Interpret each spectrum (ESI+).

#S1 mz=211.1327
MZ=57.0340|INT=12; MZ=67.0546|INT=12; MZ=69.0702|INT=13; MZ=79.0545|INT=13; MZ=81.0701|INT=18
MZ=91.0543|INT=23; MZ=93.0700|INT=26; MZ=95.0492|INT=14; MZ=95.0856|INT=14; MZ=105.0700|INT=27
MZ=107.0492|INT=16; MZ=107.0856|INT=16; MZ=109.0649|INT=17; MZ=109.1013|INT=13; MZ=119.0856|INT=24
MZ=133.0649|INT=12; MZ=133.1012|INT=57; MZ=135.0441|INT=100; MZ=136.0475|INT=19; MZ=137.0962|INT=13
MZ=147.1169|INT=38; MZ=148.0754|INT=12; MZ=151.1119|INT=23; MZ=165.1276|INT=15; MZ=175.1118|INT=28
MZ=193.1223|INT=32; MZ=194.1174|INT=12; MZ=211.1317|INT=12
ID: Ion C12H19O3+, likely [M+H]+ of C12H18O3; structure open. A better scan would help confirm this. Elutes at 2.3 min.
Structure candidates for C12H18O3 [M+H]+, most likely first: Jasmonic acid, CCC=CCC1C(=O)CCC1CC(=O)O, p=0.18; not listed, p=0.82

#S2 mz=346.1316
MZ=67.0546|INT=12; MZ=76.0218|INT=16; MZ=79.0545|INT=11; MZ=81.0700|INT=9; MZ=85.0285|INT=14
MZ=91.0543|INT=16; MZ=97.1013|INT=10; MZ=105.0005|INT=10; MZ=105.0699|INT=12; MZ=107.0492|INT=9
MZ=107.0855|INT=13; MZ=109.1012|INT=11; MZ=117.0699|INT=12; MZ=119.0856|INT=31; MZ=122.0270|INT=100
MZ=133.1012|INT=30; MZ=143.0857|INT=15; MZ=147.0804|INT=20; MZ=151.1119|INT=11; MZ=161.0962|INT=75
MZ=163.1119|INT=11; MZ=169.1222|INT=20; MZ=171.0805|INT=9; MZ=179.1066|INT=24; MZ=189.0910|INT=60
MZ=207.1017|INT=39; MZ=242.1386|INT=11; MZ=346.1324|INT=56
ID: Ion C15H24NO6S+, likely [M+H]+ of C15H23NO6S; structure open. Elutes at 2.3 min.

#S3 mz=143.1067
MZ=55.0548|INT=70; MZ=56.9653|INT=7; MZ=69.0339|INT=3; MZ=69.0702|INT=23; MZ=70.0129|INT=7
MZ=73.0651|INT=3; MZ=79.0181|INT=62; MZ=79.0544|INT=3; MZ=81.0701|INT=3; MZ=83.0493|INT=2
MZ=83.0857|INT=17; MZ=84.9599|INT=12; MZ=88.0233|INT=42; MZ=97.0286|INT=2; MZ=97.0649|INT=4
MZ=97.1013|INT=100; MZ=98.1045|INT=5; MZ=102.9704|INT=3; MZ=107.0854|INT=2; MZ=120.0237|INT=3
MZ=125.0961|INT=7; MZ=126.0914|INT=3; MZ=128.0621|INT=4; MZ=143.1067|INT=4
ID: Ion C8H15O2+, likely [M+H]+ of C8H14O2; structure open. Elutes at 2.3 min.

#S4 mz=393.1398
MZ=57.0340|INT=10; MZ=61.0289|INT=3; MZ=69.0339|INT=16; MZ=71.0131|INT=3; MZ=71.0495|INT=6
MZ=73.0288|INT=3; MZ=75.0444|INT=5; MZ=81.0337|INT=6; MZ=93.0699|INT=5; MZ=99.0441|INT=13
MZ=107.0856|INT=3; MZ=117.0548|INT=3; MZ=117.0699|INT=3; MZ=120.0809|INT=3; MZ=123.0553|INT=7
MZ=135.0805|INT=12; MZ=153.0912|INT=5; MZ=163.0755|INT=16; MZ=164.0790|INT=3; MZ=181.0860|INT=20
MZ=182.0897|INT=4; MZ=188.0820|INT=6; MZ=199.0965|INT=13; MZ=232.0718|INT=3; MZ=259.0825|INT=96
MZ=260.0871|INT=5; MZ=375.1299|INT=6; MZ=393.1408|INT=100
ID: Ion C17H21N4O7+, likely [M+H]+ of C17H20N4O7; structure open. Likely class: Pteridines and derivatives. Elutes at 2.3 min.
Structure candidates for C17H20N4O7 [M+H]+, most likely first: Cc1cc2nc3c(=O)[nH]c(=O)nc-3n(CC(O)C(O)C(O)CO)c2cc1CO, p=0.06; Riboflavol, Cc1cc2nc3c(=O)n(O)c(=O)nc-3n(CC(O)C(O)C(O)CO)c2cc1C, p=0.05; Cc1cc2c(nc3c(=O)[nH]c(=O)nc-3n2CC(O)C(O)C(O)CO)c(O)c1C (in silico), p=0.03; not listed, p=0.86

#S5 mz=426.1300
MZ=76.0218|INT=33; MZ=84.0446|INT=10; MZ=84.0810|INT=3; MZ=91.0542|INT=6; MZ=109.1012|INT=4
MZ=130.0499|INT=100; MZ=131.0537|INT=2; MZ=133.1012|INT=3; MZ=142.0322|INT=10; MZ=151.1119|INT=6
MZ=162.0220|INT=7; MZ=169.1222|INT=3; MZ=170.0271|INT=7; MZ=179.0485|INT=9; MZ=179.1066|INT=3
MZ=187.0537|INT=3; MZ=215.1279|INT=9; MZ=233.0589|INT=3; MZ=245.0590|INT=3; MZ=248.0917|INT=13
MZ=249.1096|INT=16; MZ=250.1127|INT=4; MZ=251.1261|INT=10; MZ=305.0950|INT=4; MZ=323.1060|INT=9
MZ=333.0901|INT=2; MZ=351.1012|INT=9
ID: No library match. No formula scored well. Low-mass fragments fit 130.0499 C5H8NO3+, 91.0542 C7H7+, 84.0446 C4H6NO+. Elutes at 2.3 min.

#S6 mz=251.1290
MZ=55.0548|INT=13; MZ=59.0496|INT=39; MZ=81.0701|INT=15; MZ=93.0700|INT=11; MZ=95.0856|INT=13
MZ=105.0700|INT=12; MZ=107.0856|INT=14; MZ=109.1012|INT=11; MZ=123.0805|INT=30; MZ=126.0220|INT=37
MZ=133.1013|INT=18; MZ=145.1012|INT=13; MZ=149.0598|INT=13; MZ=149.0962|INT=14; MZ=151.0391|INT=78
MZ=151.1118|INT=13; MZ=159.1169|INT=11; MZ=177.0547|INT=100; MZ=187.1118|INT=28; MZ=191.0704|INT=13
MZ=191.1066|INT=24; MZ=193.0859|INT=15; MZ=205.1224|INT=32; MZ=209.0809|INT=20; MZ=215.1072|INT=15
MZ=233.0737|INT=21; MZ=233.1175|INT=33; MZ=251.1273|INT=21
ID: Ion formula probably C14H19O4+. Elutes at 2.4 min.

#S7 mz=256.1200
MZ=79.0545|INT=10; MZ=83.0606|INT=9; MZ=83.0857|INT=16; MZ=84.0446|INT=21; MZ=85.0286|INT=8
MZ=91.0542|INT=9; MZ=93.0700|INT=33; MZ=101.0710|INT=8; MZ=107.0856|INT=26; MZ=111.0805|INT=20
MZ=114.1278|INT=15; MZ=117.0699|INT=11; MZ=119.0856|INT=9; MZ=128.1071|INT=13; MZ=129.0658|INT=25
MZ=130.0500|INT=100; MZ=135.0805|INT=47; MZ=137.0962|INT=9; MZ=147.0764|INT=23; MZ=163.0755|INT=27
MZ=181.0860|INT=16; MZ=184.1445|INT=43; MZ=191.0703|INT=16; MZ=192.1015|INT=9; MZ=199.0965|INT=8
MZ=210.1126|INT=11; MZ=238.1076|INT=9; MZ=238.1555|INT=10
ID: Ion formula probably C12H18NO5+. Elutes at 2.4 min.

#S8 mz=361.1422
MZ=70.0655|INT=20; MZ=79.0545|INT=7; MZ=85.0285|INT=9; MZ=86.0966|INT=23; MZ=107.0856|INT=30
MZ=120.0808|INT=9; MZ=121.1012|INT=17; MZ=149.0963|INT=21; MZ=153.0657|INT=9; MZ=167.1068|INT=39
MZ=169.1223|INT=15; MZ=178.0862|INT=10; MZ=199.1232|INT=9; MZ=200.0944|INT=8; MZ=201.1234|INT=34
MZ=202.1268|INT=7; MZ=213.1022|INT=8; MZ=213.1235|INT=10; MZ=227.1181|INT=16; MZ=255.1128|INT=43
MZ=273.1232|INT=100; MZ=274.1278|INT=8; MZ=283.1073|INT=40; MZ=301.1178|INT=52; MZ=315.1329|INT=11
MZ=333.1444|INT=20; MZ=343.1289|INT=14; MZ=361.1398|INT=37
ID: Ion C18H21N2O6+, likely [M+H]+ of C18H20N2O6; structure open. Elutes at 2.4 min.
Structure candidates for C18H20N2O6 [M+H]+, most likely first: CC1=C(CCC(=O)O)C(=Cc2[nH]c(C=O)c(C)c2CCC(=O)O)NC1=O (in silico), p=0.09; Cc1c(-c2[nH]c(C=O)c(CCC(=O)O)c2C)[nH]c(C=O)c1CCC(=O)O (in silico), p=0.03; Cc1c(C=O)[nH]c(-c2[nH]c(C=O)c(C)c2CCC(=O)O)c1CCC(=O)O (in silico), p=0.03; not listed, p=0.85

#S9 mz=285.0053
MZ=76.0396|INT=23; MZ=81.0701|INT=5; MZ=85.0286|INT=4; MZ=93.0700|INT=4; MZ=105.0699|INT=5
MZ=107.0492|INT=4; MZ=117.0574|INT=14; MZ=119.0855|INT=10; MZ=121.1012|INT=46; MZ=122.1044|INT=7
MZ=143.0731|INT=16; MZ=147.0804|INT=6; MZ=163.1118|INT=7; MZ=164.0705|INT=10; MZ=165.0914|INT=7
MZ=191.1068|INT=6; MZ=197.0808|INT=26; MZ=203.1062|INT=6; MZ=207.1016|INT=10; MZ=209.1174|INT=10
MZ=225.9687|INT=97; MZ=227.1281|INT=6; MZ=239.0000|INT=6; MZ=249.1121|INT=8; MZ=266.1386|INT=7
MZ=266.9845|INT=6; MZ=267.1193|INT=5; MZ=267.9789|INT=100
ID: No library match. No formula scored well. Precursor loses NH3 to 267.9789. Low-mass fragments fit 76.0396 C2H6NO2+. Elutes at 2.4 min.

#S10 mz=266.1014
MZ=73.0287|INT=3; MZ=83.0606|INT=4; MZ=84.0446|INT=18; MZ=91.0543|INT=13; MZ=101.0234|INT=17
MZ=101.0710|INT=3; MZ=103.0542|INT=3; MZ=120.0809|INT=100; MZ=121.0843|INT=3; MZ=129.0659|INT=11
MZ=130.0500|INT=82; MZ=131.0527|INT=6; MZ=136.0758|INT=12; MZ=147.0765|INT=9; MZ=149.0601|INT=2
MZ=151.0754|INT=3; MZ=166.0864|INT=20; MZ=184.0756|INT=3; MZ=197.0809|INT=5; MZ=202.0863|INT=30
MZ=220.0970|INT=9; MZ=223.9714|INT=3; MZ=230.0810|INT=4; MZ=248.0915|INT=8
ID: [M+H]+ of C13H15NO5; best candidate, uncertain: N-succinyl-phenylalanine, O=C(O)CCC(=O)NC(Cc1ccccc1)C(=O)O. Likely class: Carboxylic acids and derivatives. Elutes at 2.4 min.
Structure candidates for C13H15NO5 [M+H]+, most likely first: N-succinyl-phenylalanine, O=C(O)CCC(=O)NC(Cc1ccccc1)C(=O)O, p=0.69; not listed, p=0.31

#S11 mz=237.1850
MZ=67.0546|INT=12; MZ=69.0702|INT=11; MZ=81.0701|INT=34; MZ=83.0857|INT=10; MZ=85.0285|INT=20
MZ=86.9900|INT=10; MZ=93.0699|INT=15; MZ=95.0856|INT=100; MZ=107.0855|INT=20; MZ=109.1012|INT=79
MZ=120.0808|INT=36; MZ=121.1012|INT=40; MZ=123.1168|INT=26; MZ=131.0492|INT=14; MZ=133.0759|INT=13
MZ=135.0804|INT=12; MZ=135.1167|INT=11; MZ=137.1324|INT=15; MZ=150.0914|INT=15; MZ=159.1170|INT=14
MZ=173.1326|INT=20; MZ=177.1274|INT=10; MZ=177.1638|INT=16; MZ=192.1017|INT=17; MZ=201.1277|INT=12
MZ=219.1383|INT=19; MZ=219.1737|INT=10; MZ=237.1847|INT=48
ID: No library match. Ranked ion formulas (unconfirmed): C15H25O2+ (70% of fragment height). Precursor loses H2O to 219.1737, C2H4O2 to 177.1638. Low-mass fragments fit 123.1168 C9H15+, 121.1012 C9H13+, 109.1012 C8H13+, 107.0855 C8H11+, 95.0856 C7H11+, 93.0699 C7H9+, 85.0285 C4H5O2+, 81.0701 C6H9+. Elutes at 2.4 min.

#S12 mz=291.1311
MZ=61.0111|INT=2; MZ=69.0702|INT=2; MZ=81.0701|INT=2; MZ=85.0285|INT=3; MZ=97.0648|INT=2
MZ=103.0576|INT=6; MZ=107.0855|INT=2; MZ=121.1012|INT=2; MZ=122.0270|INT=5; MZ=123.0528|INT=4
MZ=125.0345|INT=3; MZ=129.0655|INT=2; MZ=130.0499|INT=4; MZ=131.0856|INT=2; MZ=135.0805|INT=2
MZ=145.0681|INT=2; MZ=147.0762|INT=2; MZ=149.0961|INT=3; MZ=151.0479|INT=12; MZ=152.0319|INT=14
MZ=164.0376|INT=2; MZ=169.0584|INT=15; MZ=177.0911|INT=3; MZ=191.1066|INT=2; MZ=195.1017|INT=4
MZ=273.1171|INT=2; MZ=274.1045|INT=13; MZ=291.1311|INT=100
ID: Ion C13H20N2NaO4+, likely [M+Na]+ of C13H20N2O4; structure open. Elutes at 2.4 min.

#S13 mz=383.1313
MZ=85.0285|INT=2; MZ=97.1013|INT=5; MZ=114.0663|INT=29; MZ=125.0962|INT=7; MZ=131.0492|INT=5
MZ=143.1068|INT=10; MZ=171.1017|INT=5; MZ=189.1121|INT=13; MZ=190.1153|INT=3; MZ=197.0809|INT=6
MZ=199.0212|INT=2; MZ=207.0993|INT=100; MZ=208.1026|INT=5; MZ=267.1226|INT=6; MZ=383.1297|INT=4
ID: Ion C16H24NaO9+, likely [M+Na]+ of C16H24O9; structure open. Elutes at 2.4 min.

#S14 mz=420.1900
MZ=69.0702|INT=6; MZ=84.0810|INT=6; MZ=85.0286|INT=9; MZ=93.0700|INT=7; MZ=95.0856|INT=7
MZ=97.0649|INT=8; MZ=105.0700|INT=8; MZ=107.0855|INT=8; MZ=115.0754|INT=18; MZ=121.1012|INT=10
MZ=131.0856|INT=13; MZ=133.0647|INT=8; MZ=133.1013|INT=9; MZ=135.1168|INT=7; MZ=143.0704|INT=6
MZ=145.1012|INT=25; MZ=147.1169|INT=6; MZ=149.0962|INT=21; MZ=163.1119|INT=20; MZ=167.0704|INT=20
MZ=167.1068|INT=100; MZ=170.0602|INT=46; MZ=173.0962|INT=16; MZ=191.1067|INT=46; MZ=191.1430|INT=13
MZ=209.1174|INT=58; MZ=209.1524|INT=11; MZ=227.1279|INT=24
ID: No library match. No formula scored well. Low-mass fragments fit 145.1012 C11H13+, 135.1168 C10H15+, 133.1013 C10H13+, 131.0856 C10H11+, 121.1012 C9H13+, 107.0855 C8H11+, 105.0700 C8H9+, 85.0286 C4H5O2+. Elutes at 2.4 min.

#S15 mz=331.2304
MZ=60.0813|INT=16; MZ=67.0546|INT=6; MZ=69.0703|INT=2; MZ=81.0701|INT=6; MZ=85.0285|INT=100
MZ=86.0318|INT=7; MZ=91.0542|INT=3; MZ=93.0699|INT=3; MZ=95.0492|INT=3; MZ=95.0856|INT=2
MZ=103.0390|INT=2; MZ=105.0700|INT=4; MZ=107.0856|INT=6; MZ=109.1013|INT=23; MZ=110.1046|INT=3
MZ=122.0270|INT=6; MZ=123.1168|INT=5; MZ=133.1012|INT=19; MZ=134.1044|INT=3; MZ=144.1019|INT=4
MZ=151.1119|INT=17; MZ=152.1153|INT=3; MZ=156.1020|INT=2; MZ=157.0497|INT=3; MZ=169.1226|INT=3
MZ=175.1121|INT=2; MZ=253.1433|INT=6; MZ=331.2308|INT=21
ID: A weak lead: CAR 10:1;O, C17H31NO5, [M+H]+. What was isolated is the M+1 isotope of that ion. Elutes at 2.4 min.

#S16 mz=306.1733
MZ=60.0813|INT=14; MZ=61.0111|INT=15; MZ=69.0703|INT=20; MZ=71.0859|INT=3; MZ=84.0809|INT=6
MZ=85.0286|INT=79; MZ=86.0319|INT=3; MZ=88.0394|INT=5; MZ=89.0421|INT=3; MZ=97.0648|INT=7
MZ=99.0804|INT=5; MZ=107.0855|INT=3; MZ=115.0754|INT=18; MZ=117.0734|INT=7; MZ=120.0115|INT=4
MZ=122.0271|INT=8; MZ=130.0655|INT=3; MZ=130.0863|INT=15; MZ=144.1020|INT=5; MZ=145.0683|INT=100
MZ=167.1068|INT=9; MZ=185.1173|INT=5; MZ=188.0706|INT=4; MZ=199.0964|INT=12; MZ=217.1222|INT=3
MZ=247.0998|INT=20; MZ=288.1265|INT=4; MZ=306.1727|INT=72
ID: Ion C14H28NO4S+, likely [M+H]+ of C14H27NO4S; structure open. Elutes at 2.4 min.
Structure candidates for C14H27NO4S [M+H]+, most likely first: CSCCCCCC(=O)OC(CC(=O)[O-])C[N+](C)(C)C (in silico), p=0.21; not listed, p=0.79

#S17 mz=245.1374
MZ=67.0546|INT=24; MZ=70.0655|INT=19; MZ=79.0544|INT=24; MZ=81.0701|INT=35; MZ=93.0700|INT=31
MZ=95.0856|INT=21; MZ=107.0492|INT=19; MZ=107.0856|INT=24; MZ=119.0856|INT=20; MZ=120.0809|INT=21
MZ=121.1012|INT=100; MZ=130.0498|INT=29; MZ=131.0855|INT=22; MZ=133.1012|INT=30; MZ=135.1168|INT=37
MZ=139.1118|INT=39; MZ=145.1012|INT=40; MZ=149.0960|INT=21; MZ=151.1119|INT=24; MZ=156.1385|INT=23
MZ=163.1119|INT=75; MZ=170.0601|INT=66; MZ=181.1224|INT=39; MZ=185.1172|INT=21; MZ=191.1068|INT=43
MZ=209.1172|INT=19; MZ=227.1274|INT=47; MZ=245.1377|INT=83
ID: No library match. No formula scored well. Precursor loses H2O to 227.1274, 3 H2O to 191.1068, C2H4O2 to 185.1172, CH2O2 + H2O to 181.1224. Low-mass fragments fit 145.1012 C11H13+, 135.1168 C10H15+, 133.1012 C10H13+, 121.1012 C9H13+, 107.0856 C8H11+, 93.0700 C7H9+, 81.0701 C6H9+, 67.0546 C5H7+. Elutes at 2.4 min.

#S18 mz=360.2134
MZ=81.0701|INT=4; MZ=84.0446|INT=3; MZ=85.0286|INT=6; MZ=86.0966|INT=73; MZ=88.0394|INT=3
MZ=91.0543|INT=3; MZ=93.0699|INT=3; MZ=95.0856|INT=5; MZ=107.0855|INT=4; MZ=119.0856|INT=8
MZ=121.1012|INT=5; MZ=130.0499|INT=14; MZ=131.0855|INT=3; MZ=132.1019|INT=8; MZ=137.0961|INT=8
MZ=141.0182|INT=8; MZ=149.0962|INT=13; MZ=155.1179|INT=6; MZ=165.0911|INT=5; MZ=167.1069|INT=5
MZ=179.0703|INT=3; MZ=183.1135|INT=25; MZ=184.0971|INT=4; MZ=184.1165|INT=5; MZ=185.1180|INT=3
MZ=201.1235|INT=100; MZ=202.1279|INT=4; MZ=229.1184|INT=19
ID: Tentatively Asp-Ile-Ile, CCC(C)C(NC(=O)C(NC(=O)C(N)CC(=O)O)C(C)CC)C(=O)O or a related isomer (C16H29N3O6, [M+H]+). Elutes at 2.4 min.

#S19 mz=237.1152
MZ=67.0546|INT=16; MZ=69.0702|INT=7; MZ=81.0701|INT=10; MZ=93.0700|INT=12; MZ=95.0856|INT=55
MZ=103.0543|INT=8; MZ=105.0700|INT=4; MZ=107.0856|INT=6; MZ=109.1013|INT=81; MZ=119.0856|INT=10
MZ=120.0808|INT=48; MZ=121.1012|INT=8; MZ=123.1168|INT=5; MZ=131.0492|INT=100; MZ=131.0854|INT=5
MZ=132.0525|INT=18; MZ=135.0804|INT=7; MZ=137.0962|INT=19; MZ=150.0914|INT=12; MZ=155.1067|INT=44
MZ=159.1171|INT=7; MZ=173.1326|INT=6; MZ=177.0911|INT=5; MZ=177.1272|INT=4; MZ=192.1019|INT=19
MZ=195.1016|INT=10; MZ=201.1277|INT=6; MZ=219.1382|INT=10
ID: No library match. Ranked ion formulas (unconfirmed): C13H18ClN2+ (71% of fragment height). Low-mass fragments fit 120.0808 C8H10N+, 119.0856 C9H11+, 109.1013 C8H13+, 103.0543 C8H7+, 95.0856 C7H11+, 93.0700 C7H9+, 81.0701 C6H9+, 67.0546 C5H7+. Often a marker: 120.0808 (phenylalanine immonium); isomers are possible. Elutes at 2.4 min.

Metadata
Sample origin: Homo sapiens
Acquired on: Q Exactive
Material: urine
Extract: methanol
Method: C18 positive ESI, Q Exactive
Clinical group: healthy
Study: Amerindians UrbanizationGradient
Tags: feces, urine, skin, urban
Repository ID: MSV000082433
